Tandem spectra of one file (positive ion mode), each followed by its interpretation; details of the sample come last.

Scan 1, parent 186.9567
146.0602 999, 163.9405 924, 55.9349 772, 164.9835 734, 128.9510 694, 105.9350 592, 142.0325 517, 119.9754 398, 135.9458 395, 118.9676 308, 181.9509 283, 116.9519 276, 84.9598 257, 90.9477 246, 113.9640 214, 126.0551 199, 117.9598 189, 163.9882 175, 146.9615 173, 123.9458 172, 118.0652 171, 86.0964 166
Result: Likely inorganic or metal-containing ion. Estimated probability 0.80. Eluted at 1.2 min.

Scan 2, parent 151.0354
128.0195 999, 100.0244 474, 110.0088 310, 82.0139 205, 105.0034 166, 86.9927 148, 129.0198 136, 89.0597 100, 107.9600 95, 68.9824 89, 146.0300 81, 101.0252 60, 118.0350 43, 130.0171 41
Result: Probably not a sample metabolite as such: magnesium adduct ion, MgC5H7N2O2+. Estimated probability 0.79. Eluted at 1.3 min.

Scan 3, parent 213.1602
88.0757 999 C4H10NO+ (loss of C7H11NO), 196.1337 606 C11H18NO2+ (loss of NH3), 126.0915 537 C7H12NO+ (loss of C4H9NO), 84.9597 189, 83.0856 186 C6H11+ (loss of C5H10N2O2), 55.0547 156 C4H7+ (loss of C7H14N2O2), 213.1595 142 C11H21N2O2+ (precursor), 154.1231 105 C9H16NO+ (loss of C2H5NO), 89.0598 102, 197.1370 100, 178.1230 99 C11H16NO+ (loss of H2O + NH3), 70.0654 96 C4H8N+ (loss of C7H13NO2), 172.9776 89, 191.0495 84, 192.0617 84, 145.0174 82, 149.9611 79, 176.9379 77, 163.0282 77, 90.0630 75, 83.0215 71, 167.0493 70
Result: Ion formula probably C11H21N2O2+. Estimated probability 0.89. Eluted at 1.2 min.

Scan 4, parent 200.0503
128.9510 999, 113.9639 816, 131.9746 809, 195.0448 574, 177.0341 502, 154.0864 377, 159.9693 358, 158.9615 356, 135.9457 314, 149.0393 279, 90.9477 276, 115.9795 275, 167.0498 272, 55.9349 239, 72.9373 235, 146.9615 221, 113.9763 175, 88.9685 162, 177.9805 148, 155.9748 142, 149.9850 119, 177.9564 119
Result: No confident formula. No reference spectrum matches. Eluted at 1.2 min.

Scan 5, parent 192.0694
107.9599 999, 144.0658 854 C6H10NO3+ (loss of CH4S), 104.0529 848 C4H10NS+ (loss of C3H4O3), 128.0195 548, 98.0601 516 C5H8NO+ (loss of C2H6O2S), 151.0293 516, 151.9496 453, 150.0585 425 C5H12NO2S+ (loss of C2H2O), 105.9631 390, 56.0499 328 C3H6N+ (loss of C4H8O3S), 170.0663 328, 169.0395 295, 133.0320 223 C5H9O2S+ (loss of C2H5NO), 123.9647 220, 59.0496 215 C3H7O+ (loss of C4H7NO2S), 174.0508 178, 61.0110 159 C2H5S+ (loss of C5H9NO3), 110.0089 146, 71.0494 144 C4H7O+ (loss of C3H7NO2S), 147.0503 133, 133.0649 132, 170.9733 126
Result: Composition C7H14NO3S+; not identified further. Class: Carboxylic acids and derivatives. Estimated probability 1.00. Eluted at 1.2 min.

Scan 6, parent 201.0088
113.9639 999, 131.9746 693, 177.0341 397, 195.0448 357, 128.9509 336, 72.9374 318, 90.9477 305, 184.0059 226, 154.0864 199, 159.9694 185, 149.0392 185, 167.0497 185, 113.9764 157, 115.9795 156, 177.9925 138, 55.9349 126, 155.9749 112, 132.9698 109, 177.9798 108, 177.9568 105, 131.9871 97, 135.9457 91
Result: Probably not a sample metabolite as such: iron adduct ion, FeC7H10N2Na+. Estimated probability 0.96. Eluted at 1.2 min.

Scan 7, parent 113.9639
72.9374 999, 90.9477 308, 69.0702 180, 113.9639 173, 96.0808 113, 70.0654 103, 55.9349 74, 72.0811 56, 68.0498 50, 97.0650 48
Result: Probably not a sample metabolite as such: iron adduct ion, FeC2H4NO+. Estimated probability 0.97. Eluted at 1.3 min.

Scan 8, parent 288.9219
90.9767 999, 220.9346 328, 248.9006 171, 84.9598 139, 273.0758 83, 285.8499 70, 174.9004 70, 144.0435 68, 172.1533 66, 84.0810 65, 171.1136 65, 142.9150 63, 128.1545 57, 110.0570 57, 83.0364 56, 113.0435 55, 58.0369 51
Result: Likely inorganic or metal-containing ion. Estimated probability 0.80. Eluted at 1.2 min.

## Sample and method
Sample origin: Homo sapiens
Instrument: Q Exactive
Study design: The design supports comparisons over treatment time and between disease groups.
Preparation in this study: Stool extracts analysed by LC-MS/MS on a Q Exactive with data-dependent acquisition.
This injection: clinical group: ulcerative colitis; material: feces; time: week 2
Title: Untargeted Metabolomics Samples UCSD
